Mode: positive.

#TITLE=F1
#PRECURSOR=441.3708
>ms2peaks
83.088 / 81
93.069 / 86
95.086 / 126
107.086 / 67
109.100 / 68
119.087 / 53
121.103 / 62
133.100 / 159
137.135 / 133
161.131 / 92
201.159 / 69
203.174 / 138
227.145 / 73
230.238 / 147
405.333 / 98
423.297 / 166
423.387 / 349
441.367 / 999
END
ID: Fragments with one fitting formula: 119.087 C9H11+, 107.086 C8H11+, 95.086 C7H11+. Formula: undetermined. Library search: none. RT 8.2 min.

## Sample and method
Source given for the study: unidentified soil organisms
MS platform: TripleTOF 5600
Study design: Untargeted metabolomics of soil samples was used to study how soil metabolites change under different nitrogen deposition conditions.
Method: positive mode, TripleTOF 5600
Material: soil
Study: Nitrogen deposition soil samples
Keywords: untargeted soil metabolomics
Repository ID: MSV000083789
